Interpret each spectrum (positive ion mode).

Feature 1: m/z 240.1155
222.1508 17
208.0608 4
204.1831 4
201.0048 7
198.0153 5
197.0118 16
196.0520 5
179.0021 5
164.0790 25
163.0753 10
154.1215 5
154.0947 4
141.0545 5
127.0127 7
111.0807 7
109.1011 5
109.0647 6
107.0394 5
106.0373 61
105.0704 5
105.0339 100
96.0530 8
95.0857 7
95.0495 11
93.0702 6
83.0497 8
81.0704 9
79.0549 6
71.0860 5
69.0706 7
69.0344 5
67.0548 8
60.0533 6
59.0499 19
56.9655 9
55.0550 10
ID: Low-mass fragments fit 109.1011 C8H13+, 105.0704 C8H9+, 95.0857 C7H11+, 93.0702 C7H9+, 81.0704 C6H9+, 79.0549 C6H7+, 69.0706 C5H9+, 67.0548 C5H7+, 59.0499 C3H7O+, 55.0550 C4H7+. RT 5.9 min.

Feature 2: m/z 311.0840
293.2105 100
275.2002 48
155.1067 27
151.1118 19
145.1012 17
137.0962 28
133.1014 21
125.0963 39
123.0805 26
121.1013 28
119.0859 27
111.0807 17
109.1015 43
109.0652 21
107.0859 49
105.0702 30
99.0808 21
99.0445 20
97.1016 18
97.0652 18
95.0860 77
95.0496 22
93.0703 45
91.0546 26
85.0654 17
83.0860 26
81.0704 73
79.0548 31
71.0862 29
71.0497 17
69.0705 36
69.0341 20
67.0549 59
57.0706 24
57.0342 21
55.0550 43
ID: Low-mass fragments fit 145.1012 C11H13+, 119.0859 C9H11+, 109.1015 C8H13+, 107.0859 C8H11+, 105.0702 C8H9+, 97.1016 C7H13+, 95.0860 C7H11+, 93.0703 C7H9+, 91.0546 C7H7+, 85.0654 C5H9O+, 83.0860 C6H11+, 81.0704 C6H9+, 79.0548 C6H7+, 71.0862 C5H11+, 71.0497 C4H7O+, 69.0705 C5H9+, 69.0341 C4H5O+, 67.0549 C5H7+, 57.0706 C4H9+, 57.0342 C3H5O+, 55.0550 C4H7+. RT 5.9 min.

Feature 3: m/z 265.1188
247.1689 55
247.1320 87
207.1014 39 C12H15O3+
205.1222 48
187.1116 36
161.0963 38 C11H13O+
159.1166 45 C12H15+
149.0962 40 C10H13O+
147.0805 31 C10H11O+
145.1016 40 C11H13+
135.0804 59 C9H11O+
133.1012 30 C10H13+
131.0857 34 C10H11+
123.0806 50 C8H11O+
121.1013 70 C9H13+
121.0647 36 C8H9O+
119.0857 56 C9H11+
109.1015 29 C8H13+
109.0651 58 C7H9O+
107.0858 72 C8H11+
105.0702 56 C8H9+
99.0809 33 C6H11O+
99.0444 77 C5H7O2+
95.0859 83 C7H11+
95.0495 56 C6H7O+
93.0703 100 C7H9+
91.0546 40 C7H7+
85.0651 53 C5H9O+
83.0496 34 C5H7O+
81.0704 98 C6H9+
79.0547 45 C6H7+
71.0861 55 C5H11+
71.0497 47 C4H7O+
67.0549 59 C5H7+
57.0705 36 C4H9+
55.0549 37 C4H7+
ID: Ion formula probably C13H17N2O4+. This scan alone may not settle the call. RT 5.9 min.
Structure candidates for C13H16N2O4 [M+H]+, most likely first: Phenylacetylglutamine, NC(=O)CCC(NC(=O)Cc1ccccc1)C(=O)O (18%); none of these (82%)

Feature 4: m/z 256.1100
238.1878 32
238.1509 23
220.1779 27
192.7718 23
186.2212 38
122.1046 19
121.1007 33 C9H13+
116.1438 50
110.1045 22
108.0893 27
107.0860 29 C8H11+
105.0704 20 C8H9+
105.0340 26 C7H5O+
97.9993 19 CH5ClNO2+
97.1015 22 C7H13+
96.0893 22
95.0859 69 C7H11+
94.0734 19
93.0701 33 C7H9+
88.0765 21 C4H10NO+
85.0652 22 C5H9O+
83.0859 21 C6H11+
82.0738 20
81.0704 59 C6H9+
79.0545 18 C6H7+
74.9975 18
74.0606 80 C3H8NO+
71.0862 51 C5H11+
69.0705 43 C5H9+
68.0582 18
67.0548 45 C5H7+
58.0736 18
57.0706 100 C4H9+
55.0550 41 C4H7+
ID: Ion formula probably C13H19ClNO2+. This scan alone may not settle the call. RT 6.0 min.

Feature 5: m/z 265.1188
247.1685 63
247.1326 81
207.1005 37 C12H15O3+
205.1225 54
187.1118 41
161.0960 39 C11H13O+
159.1168 43 C12H15+
149.0961 42 C10H13O+
147.0800 34 C10H11O+
145.1010 37 C11H13+
137.0963 37 C9H13O+
135.0807 48 C9H11O+
131.0856 40 C10H11+
123.0806 46 C8H11O+
121.1014 64 C9H13+
121.0649 49 C8H9O+
119.0859 51 C9H11+
109.1016 42 C8H13+
109.0651 51 C7H9O+
107.0858 75 C8H11+
105.0702 68 C8H9+
99.0809 35 C6H11O+
99.0445 82 C5H7O2+
97.0652 36 C6H9O+
95.0860 87 C7H11+
95.0496 59 C6H7O+
93.0703 98 C7H9+
91.0546 46 C7H7+
85.0651 59 C5H9O+
83.0498 37 C5H7O+
81.0704 100 C6H9+
79.0548 49 C6H7+
71.0861 47 C5H11+
67.0548 68 C5H7+
57.0706 39 C4H9+
55.0550 44 C4H7+
ID: Ion formula probably C13H17N2O4+. This scan alone may not settle the call. RT 5.9 min.
Structure candidates for C13H16N2O4 [M+H]+, most likely first: Phenylacetylglutamine, NC(=O)CCC(NC(=O)Cc1ccccc1)C(=O)O (18%); none of these (82%)

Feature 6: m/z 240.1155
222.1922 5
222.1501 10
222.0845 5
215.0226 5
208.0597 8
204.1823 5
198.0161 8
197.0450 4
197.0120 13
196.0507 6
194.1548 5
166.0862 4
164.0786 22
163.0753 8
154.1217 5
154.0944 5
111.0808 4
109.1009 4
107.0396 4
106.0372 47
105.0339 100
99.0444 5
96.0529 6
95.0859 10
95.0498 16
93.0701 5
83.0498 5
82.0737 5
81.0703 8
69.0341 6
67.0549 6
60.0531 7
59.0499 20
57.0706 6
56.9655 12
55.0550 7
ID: Low-mass fragments fit 95.0859 C7H11+, 95.0498 C6H7O+, 93.0701 C7H9+, 83.0498 C5H7O+, 81.0703 C6H9+, 69.0341 C4H5O+, 67.0549 C5H7+, 59.0499 C3H7O+, 57.0706 C4H9+, 55.0550 C4H7+. RT 5.9 min.

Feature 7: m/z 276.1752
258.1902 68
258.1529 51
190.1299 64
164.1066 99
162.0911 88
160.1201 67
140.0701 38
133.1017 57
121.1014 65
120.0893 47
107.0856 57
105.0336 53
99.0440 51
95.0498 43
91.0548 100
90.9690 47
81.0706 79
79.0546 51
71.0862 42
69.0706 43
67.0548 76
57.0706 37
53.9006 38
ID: Composition C20H22N+; not identified further. This scan alone may not settle the call. RT 5.9 min.

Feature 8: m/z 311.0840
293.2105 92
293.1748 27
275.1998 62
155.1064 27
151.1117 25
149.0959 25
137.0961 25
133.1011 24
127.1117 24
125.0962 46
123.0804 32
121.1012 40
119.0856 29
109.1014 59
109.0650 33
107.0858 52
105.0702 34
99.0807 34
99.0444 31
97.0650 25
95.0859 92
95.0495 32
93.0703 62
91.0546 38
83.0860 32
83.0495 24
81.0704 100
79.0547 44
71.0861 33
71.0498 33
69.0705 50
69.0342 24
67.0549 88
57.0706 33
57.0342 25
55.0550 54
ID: Low-mass fragments fit 119.0856 C9H11+, 109.1014 C8H13+, 107.0858 C8H11+, 105.0702 C8H9+, 95.0859 C7H11+, 93.0703 C7H9+, 91.0546 C7H7+, 83.0860 C6H11+, 81.0704 C6H9+, 79.0547 C6H7+, 71.0861 C5H11+, 71.0498 C4H7O+, 69.0705 C5H9+, 69.0342 C4H5O+, 67.0549 C5H7+, 57.0706 C4H9+, 57.0342 C3H5O+, 55.0550 C4H7+. RT 5.9 min.

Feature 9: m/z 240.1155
222.1929 5
222.1496 10
222.1195 6
208.0607 4
204.1831 4
201.0047 5
198.0155 6
197.0130 17
194.1547 5
179.0008 4
164.0789 24
163.0756 6
123.0805 4 C8H11O+
120.0892 4
110.0687 4
109.1017 7 C8H13+
107.0861 4 C8H11+
106.0371 45
105.0339 100 C7H5O+
96.0890 5
96.0526 4
95.0859 13 C7H11+
95.0494 14 C6H7O+
83.0857 4 C6H11+
83.0495 5 C5H7O+
82.0736 5
81.0705 9 C6H9+
71.0863 8 C5H11+
69.0704 9 C5H9+
67.0549 8 C5H7+
60.0531 5
59.0498 14 C3H7O+
57.0706 12 C4H9+
56.9655 13
55.0550 8 C4H7+
53.0392 6 C4H5+
ID: Ion formula probably C13H19ClNO+. The call may need more than this one scan. RT 6.0 min.

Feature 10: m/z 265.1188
247.1694 47
247.1324 77
229.1223 31
207.1011 46 C12H15O3+
205.1224 48
187.1116 39
161.0959 34 C11H13O+
159.1172 38 C12H15+
149.0961 36 C10H13O+
147.0802 38 C10H11O+
145.1013 38 C11H13+
135.0806 61 C9H11O+
131.0855 36 C10H11+
123.0804 48 C8H11O+
121.1013 49 C9H13+
121.0648 41 C8H9O+
119.0858 60 C9H11+
109.0650 70 C7H9O+
107.0858 70 C8H11+
105.0701 60 C8H9+
99.0809 33 C6H11O+
99.0444 72 C5H7O2+
97.0651 35 C6H9O+
95.0860 78 C7H11+
95.0496 52 C6H7O+
93.0702 100 C7H9+
91.0547 41 C7H7+
85.0653 51 C5H9O+
83.0497 43 C5H7O+
81.0705 84 C6H9+
79.0548 48 C6H7+
71.0863 48 C5H11+
71.0498 39 C4H7O+
69.0705 32 C5H9+
67.0549 55 C5H7+
55.0550 46 C4H7+
ID: Ion formula probably C13H17N2O4+. This scan alone may not settle the call. RT 6.0 min.
Structure candidates for C13H16N2O4 [M+H]+, most likely first: Phenylacetylglutamine, NC(=O)CCC(NC(=O)Cc1ccccc1)C(=O)O (18%); none of these (82%)

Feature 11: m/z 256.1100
238.1882 46
186.2209 27
125.0965 16 C8H13O+
122.1050 27
116.1438 22
111.0448 18 C6H7O2+
109.1021 17 C8H13+
109.0653 17 C7H9O+
108.0895 25
107.0867 20 C8H11+
99.0447 23 C5H7O2+
97.0651 16 C6H9O+
96.0890 18
95.0859 39 C7H11+
95.0496 23 C6H7O+
93.0704 20 C7H9+
85.1014 21 C6H13+
83.0861 20 C6H11+
81.0707 43 C6H9+
79.0548 37 C6H7+
74.0606 64 C3H8NO+
71.0861 48 C5H11+
71.0499 19 C4H7O+
70.1037 51
70.0737 16
69.0705 40 C5H9+
67.0549 47 C5H7+
57.0706 100 C4H9+
55.0551 38 C4H7+
ID: Likely formula C13H18ClNO2 ([M+H]+, ion C13H19ClNO2+). This scan alone may not settle the call. RT 6.0 min.

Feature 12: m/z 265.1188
247.1687 47
247.1327 60
207.1015 35 C12H15O3+
205.1225 42
187.1120 30
167.1069 29 C10H15O2+
161.0961 41 C11H13O+
159.1167 39 C12H15+
149.0959 32 C10H13O+
145.1012 35 C11H13+
135.0806 49 C9H11O+
133.1010 29 C10H13+
131.0855 38 C10H11+
123.0807 42 C8H11O+
121.1013 59 C9H13+
121.0648 29 C8H9O+
119.0858 55 C9H11+
109.1014 31 C8H13+
109.0651 66 C7H9O+
107.0859 58 C8H11+
105.0704 56 C8H9+
99.0809 32 C6H11O+
99.0445 90 C5H7O2+
97.0653 36 C6H9O+
95.0859 68 C7H11+
95.0496 61 C6H7O+
93.0703 100 C7H9+
91.0546 36 C7H7+
85.0654 40 C5H9O+
83.0496 30 C5H7O+
81.0704 80 C6H9+
79.0548 47 C6H7+
71.0862 39 C5H11+
71.0497 34 C4H7O+
67.0549 61 C5H7+
55.0550 45 C4H7+
ID: Ion formula probably C13H17N2O4+. This scan alone may not settle the call. RT 6.0 min.
Structure candidates for C13H16N2O4 [M+H]+, most likely first: Phenylacetylglutamine, NC(=O)CCC(NC(=O)Cc1ccccc1)C(=O)O (18%); none of these (82%)

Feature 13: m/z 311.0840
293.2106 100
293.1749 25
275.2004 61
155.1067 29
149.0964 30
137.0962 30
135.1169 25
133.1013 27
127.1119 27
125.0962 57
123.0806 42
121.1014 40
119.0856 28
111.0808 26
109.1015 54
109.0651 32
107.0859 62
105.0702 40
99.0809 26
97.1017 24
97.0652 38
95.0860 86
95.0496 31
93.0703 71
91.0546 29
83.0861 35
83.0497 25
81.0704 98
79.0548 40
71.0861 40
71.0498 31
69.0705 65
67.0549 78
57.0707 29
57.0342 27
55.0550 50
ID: Low-mass fragments fit 119.0856 C9H11+, 109.1015 C8H13+, 107.0859 C8H11+, 105.0702 C8H9+, 97.1017 C7H13+, 95.0860 C7H11+, 93.0703 C7H9+, 91.0546 C7H7+, 83.0861 C6H11+, 81.0704 C6H9+, 79.0548 C6H7+, 71.0861 C5H11+, 71.0498 C4H7O+, 69.0705 C5H9+, 67.0549 C5H7+, 57.0707 C4H9+, 57.0342 C3H5O+, 55.0550 C4H7+. RT 6.0 min.

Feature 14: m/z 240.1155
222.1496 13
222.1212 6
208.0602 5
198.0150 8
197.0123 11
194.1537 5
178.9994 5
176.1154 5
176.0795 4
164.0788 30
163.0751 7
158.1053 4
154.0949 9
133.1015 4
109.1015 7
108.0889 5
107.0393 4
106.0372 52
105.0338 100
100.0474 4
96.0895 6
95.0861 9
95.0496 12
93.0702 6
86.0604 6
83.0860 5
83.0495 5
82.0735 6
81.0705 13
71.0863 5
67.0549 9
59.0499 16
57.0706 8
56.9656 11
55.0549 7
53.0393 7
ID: Low-mass fragments fit 109.1015 C8H13+, 95.0861 C7H11+, 93.0702 C7H9+, 86.0604 C4H8NO+, 81.0705 C6H9+, 71.0863 C5H11+, 67.0549 C5H7+, 59.0499 C3H7O+, 57.0706 C4H9+, 55.0549 C4H7+, 53.0393 C4H5+. RT 5.9 min.

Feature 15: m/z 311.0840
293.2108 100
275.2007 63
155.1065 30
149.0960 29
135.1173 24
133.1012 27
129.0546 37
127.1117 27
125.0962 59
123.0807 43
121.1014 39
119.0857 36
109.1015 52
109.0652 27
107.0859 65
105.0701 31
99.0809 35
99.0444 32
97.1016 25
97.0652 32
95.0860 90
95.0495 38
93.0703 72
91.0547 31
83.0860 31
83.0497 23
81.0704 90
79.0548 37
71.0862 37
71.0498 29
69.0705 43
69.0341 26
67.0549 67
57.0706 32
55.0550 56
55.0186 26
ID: Low-mass fragments fit 119.0857 C9H11+, 109.1015 C8H13+, 107.0859 C8H11+, 105.0701 C8H9+, 97.1016 C7H13+, 95.0860 C7H11+, 93.0703 C7H9+, 91.0547 C7H7+, 83.0860 C6H11+, 83.0497 C5H7O+, 81.0704 C6H9+, 79.0548 C6H7+, 71.0862 C5H11+, 71.0498 C4H7O+, 69.0705 C5H9+, 69.0341 C4H5O+, 67.0549 C5H7+, 57.0706 C4H9+, 55.0550 C4H7+, 55.0186 C3H3O+. RT 6.0 min.

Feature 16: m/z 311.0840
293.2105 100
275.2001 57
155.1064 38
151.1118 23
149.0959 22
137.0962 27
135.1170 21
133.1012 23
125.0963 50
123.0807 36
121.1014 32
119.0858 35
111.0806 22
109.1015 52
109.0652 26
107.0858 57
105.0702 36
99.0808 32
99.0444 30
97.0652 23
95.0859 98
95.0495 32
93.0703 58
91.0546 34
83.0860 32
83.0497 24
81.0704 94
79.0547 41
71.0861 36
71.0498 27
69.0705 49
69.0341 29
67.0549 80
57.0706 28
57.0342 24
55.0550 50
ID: Low-mass fragments fit 119.0858 C9H11+, 109.1015 C8H13+, 107.0858 C8H11+, 105.0702 C8H9+, 95.0859 C7H11+, 93.0703 C7H9+, 91.0546 C7H7+, 83.0860 C6H11+, 83.0497 C5H7O+, 81.0704 C6H9+, 79.0547 C6H7+, 71.0861 C5H11+, 71.0498 C4H7O+, 69.0705 C5H9+, 69.0341 C4H5O+, 67.0549 C5H7+, 57.0706 C4H9+, 57.0342 C3H5O+, 55.0550 C4H7+. RT 5.9 min.

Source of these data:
Source given for the study: chemicals
Acquired on: Q Exactive Plus
Preparation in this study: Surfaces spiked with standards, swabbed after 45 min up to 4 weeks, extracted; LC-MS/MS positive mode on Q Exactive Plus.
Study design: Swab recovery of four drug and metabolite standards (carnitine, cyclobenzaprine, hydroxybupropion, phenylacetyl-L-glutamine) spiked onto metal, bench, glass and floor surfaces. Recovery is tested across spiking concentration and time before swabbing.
Time: 45 min
Dose: 1 uM
Material: carnitine
Setting: Bench surface
Study: Swabbing Project Massive Documents data
